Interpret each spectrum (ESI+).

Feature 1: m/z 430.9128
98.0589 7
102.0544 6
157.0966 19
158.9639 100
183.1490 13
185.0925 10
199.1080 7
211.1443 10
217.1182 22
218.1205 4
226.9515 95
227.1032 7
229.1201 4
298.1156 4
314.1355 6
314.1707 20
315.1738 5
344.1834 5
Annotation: Reads as inorganic or metal-containing ion. A better scan would help confirm this. (p = 0.71). It comes off at 1.5 min.

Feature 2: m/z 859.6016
158.9638 6
175.0349 11 C8H8NaO3+
226.9524 16
264.1324 6
273.0811 6
298.1156 6
311.0066 11
330.1399 11
362.9255 6
363.0506 6
374.1682 14
430.9099 6
441.2971 100
442.1499 4
442.3022 26
443.2992 4
467.1520 4
471.2176 4
497.1612 10
507.1804 4
532.2494 10
725.3466 5
Annotation: Ion formula C52H84NaO8+; adduct and structure open. A better scan would help confirm this. (p = 0.93). It comes off at 1.6 min.

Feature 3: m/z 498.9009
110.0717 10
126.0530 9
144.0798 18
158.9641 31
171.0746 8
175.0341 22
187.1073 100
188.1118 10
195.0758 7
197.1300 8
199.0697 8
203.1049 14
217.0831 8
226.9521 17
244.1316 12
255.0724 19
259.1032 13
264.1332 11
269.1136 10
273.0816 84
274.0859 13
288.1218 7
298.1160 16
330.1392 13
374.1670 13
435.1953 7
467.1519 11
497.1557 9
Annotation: Reads as inorganic or metal-containing ion. A better scan would help confirm this. (p = 0.51). It comes off at 1.6 min.

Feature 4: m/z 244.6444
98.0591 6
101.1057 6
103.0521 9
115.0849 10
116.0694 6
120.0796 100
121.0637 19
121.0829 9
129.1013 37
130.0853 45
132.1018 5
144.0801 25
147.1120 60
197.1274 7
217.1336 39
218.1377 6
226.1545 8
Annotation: Unknown. It comes off at 1.6 min.

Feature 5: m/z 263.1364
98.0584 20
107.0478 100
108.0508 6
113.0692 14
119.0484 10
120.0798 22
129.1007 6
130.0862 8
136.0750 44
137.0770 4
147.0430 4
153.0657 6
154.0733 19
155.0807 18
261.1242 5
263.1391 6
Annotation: Tentative formulas, best first: C14H19N2O3+ 0.56. If C14H19N2O3+: fragments: 155.0807 C7H11N2O2+, 153.0657 C7H9N2O2+, 147.0430 C9H7O2+, 136.0750 C8H10NO+, 130.0862 C6H12NO2+, 129.1007 C6H13N2O+, 119.0484 C8H7O+, 113.0692 C5H9N2O+, 107.0478 C7H7O+, 98.0584 C5H8NO+. It comes off at 1.7 min.

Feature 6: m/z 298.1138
95.0568 7
96.0423 10
96.0791 7 C6H10N+
97.0464 6
98.0606 10 C5H8NO+
102.0523 12
103.0503 7 C3H7N2O2+ (loss of C8H9N3O3)
105.0665 7 C3H9N2O2+ (loss of C8H7N3O3)
110.0702 100 C5H8N3+ (loss of C6H8N2O5)
111.0696 11
116.0686 6
128.0301 6
129.1015 29 C6H13N2O+ (loss of C5H3N3O4)
130.0872 9 C6H12NO2+ (loss of C5H4N4O3)
136.0609 13 C5H6N5+ (loss of C6H10O5)
138.0672 23
141.1014 12 C7H13N2O+ (loss of C4H3N3O4)
142.0846 7 C7H12NO2+ (loss of C4H4N4O3)
144.0805 75
145.0836 8
160.0853 6 C9H10N3+ (loss of C2H6N2O5)
162.0899 6
164.0936 22
205.1337 7
206.0925 6 C10H12N3O2+ (loss of CH4N2O3)
210.0453 7
212.1069 7
298.1162 18 C11H16N5O5+ (precursor)
Annotation: Ion formula C11H16N5O5+; adduct and structure open. Likely class: Purine nucleosides. A better scan would help confirm this. (p = 0.97). It comes off at 1.7 min.

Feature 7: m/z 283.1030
103.0528 9
107.0480 18
110.0696 6
116.0701 15 C5H10NO2+ (loss of C9H6NNaO)
120.0797 100
121.0853 6
127.0863 20 C6H11N2O+ (loss of C8H5NaO2)
130.0848 11 C6H12NO2+ (loss of C8H4NNaO)
136.0770 4
141.1014 6 C7H13N2O+ (loss of C7H3NaO2)
143.1177 7
144.0804 4 C10H10N+ (loss of C4H6NNaO3)
155.0791 4
166.0889 7
191.0848 14
192.0927 19
193.0986 4
203.0853 8
220.0881 21
221.0928 6
229.1556 5
Annotation: Likely cyclo(tyrosyl-prolyl), O=C1NC(Cc2ccc(O)cc2)C(=O)N2CCCC12 or a close isomer (C14H16N2O3, [M+Na]+). Likely class: Carboxylic acids and derivatives. This ion alone may not settle the call. (p = 0.85). It comes off at 1.9 min.

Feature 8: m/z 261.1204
98.0587 20 C5H8NO+ (loss of C9H9NO2)
107.0478 100 C7H7O+ (loss of C7H10N2O2)
108.0514 8
113.0699 15 C5H9N2O+ (loss of C9H8O2)
119.0482 11 C8H7O+ (loss of C6H10N2O2)
120.0802 6
136.0750 62 C8H10NO+ (loss of C6H7NO2)
137.0775 5
147.0434 5 C9H7O2+ (loss of C5H10N2O)
154.0731 18
155.0804 16 C7H11N2O2+ (loss of C7H6O)
261.1241 6 C14H17N2O3+ (precursor)
Annotation: Likely cyclo(tyrosyl-prolyl), O=C1NC(Cc2ccc(O)cc2)C(=O)N2CCCC12 or a close isomer (C14H16N2O3, [M+H]+). Likely class: Carboxylic acids and derivatives. (p = 0.87). It comes off at 2.0 min.
Ranked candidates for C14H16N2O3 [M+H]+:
cyclo(tyrosyl-prolyl), O=C1NC(Cc2ccc(O)cc2)C(=O)N2CCCC12: 0.87
O=C1NC2CCCN(C2=O)C1Cc1ccc(O)cc1: 0.04
not listed: 0.09

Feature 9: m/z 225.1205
96.0439 7 C5H6NO+ (loss of C6H11NO2)
96.0794 15 C6H10N+ (loss of C5H7NO3)
97.9672 10
98.0456 5
102.0528 5 C4H8NO2+ (loss of C7H9NO)
105.0703 6 C8H9+ (loss of C3H8N2O3)
107.0468 9 C7H7O+ (loss of C4H10N2O2)
107.0586 7 C6H7N2+ (loss of C5H10O3)
109.0873 5
113.0336 28 C4H5N2O2+ (loss of C7H12O)
113.1070 34 C6H13N2+ (loss of C5H4O3)
113.9610 11
113.9772 5
116.0693 6 C5H10NO2+ (loss of C6H7NO)
120.0803 7
121.0690 6
125.0700 19 C6H9N2O+ (loss of C5H8O2)
133.0756 9 C8H9N2+ (loss of C3H8O3)
134.0957 6 C9H12N+ (loss of C2H5NO3)
141.1009 100 C7H13N2O+ (loss of C4H4O2)
153.1374 7 C9H17N2+ (loss of C2O3)
154.0725 5
163.1235 8 C10H15N2+ (loss of CH2O3)
169.0943 10 C8H13N2O2+ (loss of C3H4O)
180.1084 5
181.0995 15
209.1296 6
211.1093 10
Annotation: Best ion formula, uncertain: C11H17N2O3+. A better scan would help confirm this. (p = 0.70). It comes off at 2.0 min.

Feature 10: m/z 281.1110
103.0529 11 C8H7+ (loss of C5H10N2O5)
107.0477 10 C7H7O+ (loss of C6H10N2O4)
110.0699 6
120.0797 100
121.0829 18
131.0480 6 C9H7O+ (loss of C4H10N2O4)
166.0858 7 C9H12NO2+ (loss of C4H5NO3)
192.0934 14
203.0855 5
220.0880 16
Annotation: Likely formula C13H16N2O5 ([M+H]+, ion C13H17N2O5+). A better scan would help confirm this. (p = 0.93). It comes off at 2.0 min.
Ranked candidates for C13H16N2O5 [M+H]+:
beta-aspartyl-phenylalanine, NC(CC(=O)NC(Cc1ccccc1)C(=O)O)C(=O)O: 0.48
Asp-Phe, NC(CC(=O)O)C(=O)NC(Cc1ccccc1)C(=O)O: 0.05
not listed: 0.47

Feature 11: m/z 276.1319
103.0530 6 C8H7+ (loss of C6H11N3O3)
110.0697 5 C5H8N3+ (loss of C9H10O3)
120.0797 100
121.0833 10
144.0799 6 C10H10N+ (loss of C4H8N2O3)
186.0916 5 C12H12NO+ (loss of C2H6N2O2)
231.1128 11 C13H15N2O2+ (loss of CH3NO)
Annotation: Tentatively Cyclo(S-Phe-S-Gln), NC(=O)CCC1NC(=O)C(Cc2ccccc2)NC1=O or a related isomer (C14H17N3O3, [M+H]+). A better scan would help confirm this. (p = 0.60). It comes off at 2.1 min.
Ranked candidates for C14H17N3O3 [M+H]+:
Cyclo(S-Phe-S-Gln), NC(=O)CCC1NC(=O)C(Cc2ccccc2)NC1=O: 0.60
not listed: 0.40

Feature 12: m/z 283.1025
103.0535 15 C8H7+ (loss of C6H9N2NaO3)
110.0691 15
115.0508 8
116.0709 40 C5H10NO2+ (loss of C9H6NNaO)
120.0797 100
121.0821 8
127.0855 43 C6H11N2O+ (loss of C8H5NaO2)
129.1017 6 C6H13N2O+ (loss of C8H3NaO2)
142.0422 7
143.1160 20
144.0783 5
155.0793 11
160.0717 5 C8H11NNaO+ (loss of C6H5NO2)
166.0863 13 C9H12NO2+ (loss of C5H4NNaO)
183.0588 7
183.1495 8
191.0854 33
192.0928 47
193.0967 17
202.0768 20
203.0847 13
204.0930 7
205.1005 9
219.0794 12
220.0877 51
221.0895 10
229.1540 15
235.1077 6 C12H15N2O3+ (loss of C2HNa)
Annotation: Likely cyclo(tyrosyl-prolyl), O=C1NC(Cc2ccc(O)cc2)C(=O)N2CCCC12 or a close isomer (C14H16N2O3, [M+Na]+). Likely class: Carboxylic acids and derivatives. This ion alone may not settle the call. (p = 0.80). It comes off at 2.3 min.

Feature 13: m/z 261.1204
96.0426 4 C5H6NO+ (loss of C9H11NO2)
98.0586 25 C5H8NO+ (loss of C9H9NO2)
107.0478 100 C7H7O+ (loss of C7H10N2O2)
108.0510 6
113.0700 13 C5H9N2O+ (loss of C9H8O2)
119.0482 11 C8H7O+ (loss of C6H10N2O2)
136.0748 65 C8H10NO+ (loss of C6H7NO2)
137.0777 4
147.0435 5 C9H7O2+ (loss of C5H10N2O)
154.0732 20
155.0805 14 C7H11N2O2+ (loss of C7H6O)
261.1234 6 C14H17N2O3+ (precursor)
Annotation: Likely cyclo(tyrosyl-prolyl), O=C1NC(Cc2ccc(O)cc2)C(=O)N2CCCC12 or a close isomer (C14H16N2O3, [M+H]+). Likely class: Carboxylic acids and derivatives. (p = 0.87). It comes off at 2.4 min.
Ranked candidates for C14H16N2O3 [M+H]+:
cyclo(tyrosyl-prolyl), O=C1NC(Cc2ccc(O)cc2)C(=O)N2CCCC12: 0.87
O=C1NC2CCCN(C2=O)C1Cc1ccc(O)cc1: 0.04
not listed: 0.09

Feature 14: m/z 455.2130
136.0748 5 C8H10NO+
167.0813 6 C8H11N2O2+
169.1333 7 C9H17N2O+
195.0760 5 C9H11N2O3+
197.1285 10 C10H17N2O2+
213.0873 5
215.1390 100 C10H19N2O3+
216.1420 10
261.1235 21
Annotation: Likely formula C20H30N4O8 ([M+H]+, ion C20H31N4O8+). (p = 0.87). It comes off at 2.4 min.
Ranked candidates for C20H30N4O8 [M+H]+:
CC(C)C(NC(=O)C1CCCN1C(=O)C(CCC(=O)O)NC(=O)C1CCC(=O)N1)C(=O)O (in silico): 0.13
not listed: 0.87

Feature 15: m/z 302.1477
98.0947 14 C6H12N+
110.0720 22
112.1110 25 C7H14N+ (loss of C9H6N2O3)
113.1077 13 C6H13N2+ (loss of C10H7NO3)
115.0849 11 C5H11N2O+ (loss of C11H9NO2)
116.0713 11 C5H10NO2+ (loss of C11H10N2O)
118.0637 12 C8H8N+ (loss of C8H12N2O3)
120.0802 15
125.0693 12 C6H9N2O+ (loss of C10H11NO2)
126.0552 13 C6H8NO2+ (loss of C10H12N2O)
128.1057 12 C7H14NO+ (loss of C9H6N2O2)
129.1012 22 C6H13N2O+ (loss of C10H7NO2)
130.0645 100 C9H8N+ (loss of C7H12N2O3)
134.9563 45
141.1022 12 C7H13N2O+ (loss of C9H7NO2)
142.0863 16 C7H12NO2+ (loss of C9H8N2O)
144.0815 13 C10H10N+ (loss of C6H10N2O3)
144.1012 14 C7H14NO2+ (loss of C9H6N2O)
146.0603 31 C9H8NO+ (loss of C7H12N2O2)
155.1183 16 C8H15N2O+ (loss of C8H5NO2)
158.1173 20 C8H16NO2+ (loss of C8H4N2O)
159.0932 15
169.0742 11 C11H9N2+ (loss of C5H11NO3)
170.0581 11 C11H8NO+ (loss of C5H12N2O2)
188.0699 52 C11H10NO2+ (loss of C5H10N2O)
197.1284 18 C10H17N2O2+ (loss of C6H3NO)
205.0960 20 C11H13N2O2+ (loss of C5H7NO)
302.1508 12 C16H20N3O3+ (precursor)
Annotation: Best ion formula, uncertain: C16H20N3O3+. A better scan would help confirm this. (p = 0.71). It comes off at 2.5 min.
Ranked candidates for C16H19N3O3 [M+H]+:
prolyltryptophan, O=C(O)C(Cc1c[nH]c2ccccc12)NC(=O)C1CCCN1: 0.24
not listed: 0.76

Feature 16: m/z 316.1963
95.0593 22 C5H7N2+
98.0587 35 C5H8NO+
102.0532 16
110.0696 8 C5H8N3+
112.0859 28 C5H10N3+
115.0854 29 C5H11N2O+
116.0699 11 C5H10NO2+
120.0795 15
130.0492 17 C5H8NO3+ (loss of C8H18N4O)
130.0624 7
132.1006 15 C6H14NO2+ (loss of C7H12N4O2)
142.0864 19 C7H12NO2+ (loss of C6H14N4O2)
144.0647 17 C6H10NO3+ (loss of C7H16N4O)
148.0599 18
159.0927 9
169.1339 11 C9H17N2O+ (loss of C4H9N3O3)
173.0927 9 C7H13N2O3+ (loss of C6H13N3O)
175.1188 13 C6H15N4O2+ (loss of C7H11NO2)
183.1482 13 C10H19N2O+ (loss of C3H7N3O3)
185.1036 6
188.0695 7
203.1136 100 C7H15N4O3+ (loss of C6H11NO)
204.1164 8
211.1443 11 C11H19N2O2+ (loss of C2H7N3O2)
215.1379 20 C10H19N2O3+ (loss of C3H7N3O)
257.1505 15 C12H21N2O4+ (loss of CH5N3)
271.1764 12 C12H23N4O3+ (loss of CH3NO)
316.1985 28 C13H26N5O4+ (precursor)
Annotation: Likely formula C13H25N5O4 ([M+H]+, ion C13H26N5O4+). (p = 0.79). It comes off at 2.5 min.

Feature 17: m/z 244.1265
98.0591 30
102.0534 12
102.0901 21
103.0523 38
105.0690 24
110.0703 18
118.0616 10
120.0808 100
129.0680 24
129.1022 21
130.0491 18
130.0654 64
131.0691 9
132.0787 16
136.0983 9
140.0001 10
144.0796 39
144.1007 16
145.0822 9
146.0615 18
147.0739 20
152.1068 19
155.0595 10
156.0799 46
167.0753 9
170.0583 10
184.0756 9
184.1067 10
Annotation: Precursor loses C2H4O2 to 184.1067. Fragments with one fitting formula: 147.0739 C5H11N2O3+, 102.0534 C4H8NO2+. It comes off at 2.6 min.

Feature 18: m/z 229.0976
125.0701 100 C6H9N2O+ (loss of C4H8OS)
126.0734 6
144.0802 6 C10H10N+ (loss of H7NO2S)
153.1025 19 C8H13N2O+ (loss of C2H4OS)
181.0972 53 C9H13N2O2+ (loss of CH4S)
182.0996 7
212.0378 4
Annotation: Tentatively cyclo(methionylpropyl), CSCCC1NC(=O)C2CCCN2C1=O or a related isomer (C10H16N2O2S, [M+H]+). (p = 0.56). It comes off at 2.7 min.
Ranked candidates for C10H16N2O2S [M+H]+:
cyclo(methionylpropyl), CSCCC1NC(=O)C2CCCN2C1=O: 0.56
not listed: 0.44

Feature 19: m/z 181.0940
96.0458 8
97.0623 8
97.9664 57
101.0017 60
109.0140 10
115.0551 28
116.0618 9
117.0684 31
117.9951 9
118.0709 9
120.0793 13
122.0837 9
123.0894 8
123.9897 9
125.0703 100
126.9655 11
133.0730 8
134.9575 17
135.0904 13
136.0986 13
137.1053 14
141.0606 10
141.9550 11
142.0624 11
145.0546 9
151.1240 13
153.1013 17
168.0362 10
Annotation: Best ion formula, uncertain: C9H13N2O2+. A better scan would help confirm this. Some main peaks are unassigned, so the spectrum may be mixed. It comes off at 2.8 min.

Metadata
Sample origin: Photorhabdus or Xenorhabdus
Instrument: impact
Preparation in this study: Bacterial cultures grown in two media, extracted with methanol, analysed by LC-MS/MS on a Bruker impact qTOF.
Method: Bruker impact qTOF LC-MS/MS
Material: bacterial culture extract
Extract: methanol
Title: PhotoXeno Thai screen
